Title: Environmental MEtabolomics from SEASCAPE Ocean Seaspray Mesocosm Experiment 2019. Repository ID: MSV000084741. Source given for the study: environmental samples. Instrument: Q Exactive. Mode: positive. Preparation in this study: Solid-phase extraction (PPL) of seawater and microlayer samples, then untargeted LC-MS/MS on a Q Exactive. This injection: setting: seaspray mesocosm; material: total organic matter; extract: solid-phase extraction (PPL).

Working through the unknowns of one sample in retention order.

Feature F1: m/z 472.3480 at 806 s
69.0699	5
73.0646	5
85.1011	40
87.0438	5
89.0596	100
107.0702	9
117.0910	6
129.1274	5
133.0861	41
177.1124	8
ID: Peaks explained: 177.1124 C8H17O4+, 133.0861 C6H13O3+, 117.0910 C6H13O2+, 107.0702 C4H11O3+, 89.0596 C4H9O2+, 85.1011 C6H13+. [M+NH4]+ of C22H46O9; best candidate, uncertain: CCCCCCOCCOCCOCCOCCOCCOCCOCCOCCO. Class: Organooxygen compounds. Estimated probability 0.59.
Candidates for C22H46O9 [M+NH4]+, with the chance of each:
  0.59 CCCCCCOCCOCCOCCOCCOCCOCCOCCOCCO
  0.08 CCC(C)CCOCCOCCOCCOCCOCCOCCOCCOCCO
  0.33 something else

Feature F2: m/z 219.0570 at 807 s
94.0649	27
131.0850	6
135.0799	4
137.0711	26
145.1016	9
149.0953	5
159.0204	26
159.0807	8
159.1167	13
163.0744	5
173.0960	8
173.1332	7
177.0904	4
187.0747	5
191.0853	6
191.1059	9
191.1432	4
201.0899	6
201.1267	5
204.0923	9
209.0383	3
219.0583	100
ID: Ion formula C12H12O2P+; adduct and structure open. A better scan would help confirm this.

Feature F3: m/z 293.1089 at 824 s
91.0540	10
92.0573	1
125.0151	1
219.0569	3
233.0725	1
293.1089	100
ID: C19H17OP, seen as [M+H]+; assigned to Benzyldiphenylphosphine oxide, O=P(Cc1ccccc1)(c1ccccc1)c1ccccc1.

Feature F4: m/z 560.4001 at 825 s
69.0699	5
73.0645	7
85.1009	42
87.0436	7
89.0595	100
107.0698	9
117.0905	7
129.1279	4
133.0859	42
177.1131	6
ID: [M+NH4]+ of C26H54O11; best candidate, uncertain: CCCCCCOCCOCCOCCOCCOCCOCCOCCOCCOCCOCCO. Class: Organooxygen compounds. Estimated probability 0.52.
Candidates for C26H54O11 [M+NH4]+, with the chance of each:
  0.52 CCCCCCOCCOCCOCCOCCOCCOCCOCCOCCOCCOCCO
  0.03 CCC(C)CCOCCOCCOCCOCCOCCOCCOCCOCCOCCOCCO (in silico)
  0.45 something else

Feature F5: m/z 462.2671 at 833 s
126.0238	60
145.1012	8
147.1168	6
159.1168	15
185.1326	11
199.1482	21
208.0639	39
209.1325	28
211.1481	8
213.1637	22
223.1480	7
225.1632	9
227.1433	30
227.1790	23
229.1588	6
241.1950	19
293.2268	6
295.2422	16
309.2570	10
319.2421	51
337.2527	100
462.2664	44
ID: Best ion formula, uncertain: C26H40NO4S+. Estimated probability 0.64.

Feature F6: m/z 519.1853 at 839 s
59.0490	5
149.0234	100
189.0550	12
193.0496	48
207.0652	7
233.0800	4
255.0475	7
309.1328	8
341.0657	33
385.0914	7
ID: Assigned ions: 385.0914 C20H17O8+, 341.0657 C18H13O7+, 309.1328 C16H21O6+, 193.0496 C10H9O4+, 189.0550 C11H9O3+, 149.0234 C8H5O3+. Best ion formula, uncertain: C26H31O11+. Estimated probability 0.57.

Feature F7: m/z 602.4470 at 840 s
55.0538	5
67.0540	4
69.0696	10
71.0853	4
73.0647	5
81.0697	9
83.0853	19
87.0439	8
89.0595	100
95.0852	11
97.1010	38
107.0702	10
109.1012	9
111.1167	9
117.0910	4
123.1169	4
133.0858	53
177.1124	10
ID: C29H64NO11+; most likely C29H60O11 as [M+NH4]+. No structure assigned. Estimated probability 0.97.
Candidates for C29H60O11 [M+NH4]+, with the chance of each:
  0.17 CCCCCCCCCCCCC(OO)OCCOCCOCCOCCOCCOCCOCCOCCO
  0.12 OCCCCCCCCCCCOCCOCCOCCOCCOCCOCCOCCOCCOCCO (in silico)
  0.07 CCCCCCCCCC(O)COCCOCCOCCOCCOCCOCCOCCOCCOCCO
  0.64 something else

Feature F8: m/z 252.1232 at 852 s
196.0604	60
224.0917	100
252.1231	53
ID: Losses from the precursor: C2H4 to 224.0917, C4H8 to 196.0604. [M+H]+ of C13H17NO4, probably CCOC(=O)c1cc(C(=O)OCC)c(C)nc1C. Class: Pyridines and derivatives. Estimated probability 0.73.
Candidates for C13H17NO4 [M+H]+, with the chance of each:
  0.73 CCOC(=O)c1cc(C(=O)OCC)c(C)nc1C
  0.08 diethyl 2-ethylpyridine-3,5-dicarboxylate, CCOC(=O)c1cnc(CC)c(C(=O)OCC)c1
  0.19 something else

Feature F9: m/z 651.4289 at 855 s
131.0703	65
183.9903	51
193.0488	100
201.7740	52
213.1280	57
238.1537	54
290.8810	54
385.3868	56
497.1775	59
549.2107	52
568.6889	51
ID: Ion formula C31H64NaO12+; adduct and structure open. Another ion of the same compound would help confirm this.

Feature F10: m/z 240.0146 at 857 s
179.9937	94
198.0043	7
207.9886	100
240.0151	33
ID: Losses from the precursor: CH4O to 207.9886, C2H4O2 to 179.9937. [M+H]+ of C10H9NO2S2, probably methyl 2-(1,3-benzothiazol-2-ylsulfanyl)acetate, COC(=O)CSc1nc2ccccc2s1. Class: Benzothiazoles. Estimated probability 0.80.
Candidates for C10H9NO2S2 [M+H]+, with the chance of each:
  0.80 methyl 2-(1,3-benzothiazol-2-ylsulfanyl)acetate, COC(=O)CSc1nc2ccccc2s1
  0.20 something else

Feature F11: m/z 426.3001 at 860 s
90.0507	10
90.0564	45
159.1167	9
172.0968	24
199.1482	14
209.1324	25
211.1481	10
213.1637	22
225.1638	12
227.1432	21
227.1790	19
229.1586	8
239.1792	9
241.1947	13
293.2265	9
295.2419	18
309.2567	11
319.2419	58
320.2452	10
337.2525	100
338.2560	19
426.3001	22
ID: Fragments: 337.2525 C24H33O+, 319.2419 C24H31+, 209.1324 C16H17+. C27H40NO3+; most likely C27H43NO5 as [M+H-2H2O]+. No structure assigned. Class: Steroids and steroid derivatives. Estimated probability 0.89.

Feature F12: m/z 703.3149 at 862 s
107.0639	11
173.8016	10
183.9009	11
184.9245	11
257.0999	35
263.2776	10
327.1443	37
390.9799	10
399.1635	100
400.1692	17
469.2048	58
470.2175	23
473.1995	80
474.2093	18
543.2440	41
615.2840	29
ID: C31H52NaO16+; most likely C31H52O16 as [M+Na]+. No structure assigned. Another ion of the same compound would help confirm this. Estimated probability 0.80.

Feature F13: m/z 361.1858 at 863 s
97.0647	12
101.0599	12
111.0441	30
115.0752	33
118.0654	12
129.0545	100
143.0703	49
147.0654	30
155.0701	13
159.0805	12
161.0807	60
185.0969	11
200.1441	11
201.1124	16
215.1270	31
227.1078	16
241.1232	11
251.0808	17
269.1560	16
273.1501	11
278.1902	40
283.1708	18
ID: Losses from the precursor: C6H10O4 to 215.1270. C17H29O8+; most likely C17H28O8 as [M+H]+. No structure assigned. A better scan would help confirm this. Estimated probability 0.81.

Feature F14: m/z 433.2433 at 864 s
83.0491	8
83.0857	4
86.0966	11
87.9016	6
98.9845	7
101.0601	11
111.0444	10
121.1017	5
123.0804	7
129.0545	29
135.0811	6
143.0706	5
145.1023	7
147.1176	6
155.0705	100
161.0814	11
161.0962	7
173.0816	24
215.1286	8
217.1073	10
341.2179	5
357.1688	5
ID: Low-mass fragments fit 155.0705 C8H11O3+, 129.0545 C6H9O3+, 111.0444 C6H7O2+, 101.0601 C5H9O2+, 86.0966 C5H12N+. Formula: undetermined. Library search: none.

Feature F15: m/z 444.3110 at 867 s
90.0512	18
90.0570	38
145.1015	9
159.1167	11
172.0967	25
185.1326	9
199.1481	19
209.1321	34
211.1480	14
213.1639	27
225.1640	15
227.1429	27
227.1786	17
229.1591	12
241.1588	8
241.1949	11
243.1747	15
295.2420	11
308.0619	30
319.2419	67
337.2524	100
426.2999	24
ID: Losses from the precursor: H2O to 426.2999. Likely Ala-CA, CC(NC(=O)CCC(C)C1CCC2C3C(O)CC4CC(O)CCC4(C)C3CC(O)C12C)C(=O)O or a close isomer (C27H45NO6, [M+H-2H2O]+). Class: Steroids and steroid derivatives. Estimated probability 0.89.
Candidates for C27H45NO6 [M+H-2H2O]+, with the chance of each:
  0.23 Ala-CA, CC(NC(=O)CCC(C)C1CCC2C3C(O)CC4CC(O)CCC4(C)C3CC(O)C12C)C(=O)O
  0.16 Cholylsarcosine, CC(CCC(=O)N(C)CC(=O)O)C1CCC2C3C(O)CC4CC(O)CCC4(C)C3CC(O)C12C
  0.61 something else
